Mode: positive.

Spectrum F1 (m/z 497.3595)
497.356	100
381.274	98	C24H38NaO2+
419.372	35
439.314	26	C27H44NaO3+
495.349	24
480.440	23
423.288	18	C26H40NaO3+
379.259	16	C24H36NaO2+
280.261	16
382.279	15
495.396	14
424.291	11
158.123	9
195.118	9
421.281	8
243.163	8
270.239	7
440.313	7
356.264	7
179.100	6
494.374	6
495.236	6
149.132	6	C11H17+
481.448	6
103.040	6
140.962	6
133.086	5
223.123	5
-> Best ion formula, uncertain: C30H50NaO4+. Estimated probability 0.60. RT 476 s.

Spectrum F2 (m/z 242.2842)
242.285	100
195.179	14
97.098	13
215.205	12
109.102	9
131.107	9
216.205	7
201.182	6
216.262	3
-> Best ion formula, uncertain: C16H36N+. RT 478 s.

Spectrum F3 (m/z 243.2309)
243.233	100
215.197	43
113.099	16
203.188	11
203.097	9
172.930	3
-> Best ion formula, uncertain: C15H31O2+. RT 477 s.

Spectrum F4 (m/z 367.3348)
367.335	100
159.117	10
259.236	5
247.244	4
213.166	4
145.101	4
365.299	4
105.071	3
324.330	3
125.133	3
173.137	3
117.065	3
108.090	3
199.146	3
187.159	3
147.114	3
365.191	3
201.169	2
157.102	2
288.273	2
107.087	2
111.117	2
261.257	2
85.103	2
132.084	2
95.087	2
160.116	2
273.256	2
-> Best ion formula, uncertain: C27H43+. A better scan would help confirm this. RT 478 s.

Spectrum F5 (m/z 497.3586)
497.359	100	C30H50NaO4+ (precursor)
381.275	75	C24H38NaO2+
439.319	18
419.374	11
382.280	10
495.340	7
420.372	6
440.312	5
195.121	5
395.298	5
355.258	4	C22H36NaO2+
379.262	4	C24H36NaO2+
423.278	4
298.266	4
107.071	3
137.096	3
117.093	3
116.051	3
438.295	3
122.109	3
441.287	2
423.344	2
133.085	2
247.160	2
480.444	2
494.414	2
412.281	2
457.321	2
-> Best ion formula, uncertain: C30H50NaO4+. Estimated probability 0.58. RT 475 s.

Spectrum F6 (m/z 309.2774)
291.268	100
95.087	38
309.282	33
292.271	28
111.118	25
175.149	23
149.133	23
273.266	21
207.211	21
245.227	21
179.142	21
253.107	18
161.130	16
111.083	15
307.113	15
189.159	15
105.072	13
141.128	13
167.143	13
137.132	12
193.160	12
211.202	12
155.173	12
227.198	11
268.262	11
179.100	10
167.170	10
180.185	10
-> Ion formula C20H37O2+; adduct and structure open. RT 477 s.

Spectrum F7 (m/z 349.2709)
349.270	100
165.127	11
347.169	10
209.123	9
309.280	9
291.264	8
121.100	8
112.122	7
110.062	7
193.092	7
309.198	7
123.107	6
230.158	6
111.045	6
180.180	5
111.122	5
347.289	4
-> Best ion formula, uncertain: C22H37O3+. A better scan would help confirm this. RT 478 s.

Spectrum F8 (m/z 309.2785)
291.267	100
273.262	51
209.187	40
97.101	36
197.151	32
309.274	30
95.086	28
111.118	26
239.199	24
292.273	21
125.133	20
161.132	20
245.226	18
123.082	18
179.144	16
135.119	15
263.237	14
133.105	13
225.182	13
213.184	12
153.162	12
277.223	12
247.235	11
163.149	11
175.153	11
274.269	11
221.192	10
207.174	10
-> A weak lead: FA 20:2, C20H36O2, [M+H]+. RT 476 s.

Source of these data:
Species: Homo sapiens
Mass spectrometer: maXis
Preparation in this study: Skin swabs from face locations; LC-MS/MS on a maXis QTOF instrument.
Treatment: Colgate facial cleanser
Material: facial skin swab
Time: day 14, 4 hours after use
Title: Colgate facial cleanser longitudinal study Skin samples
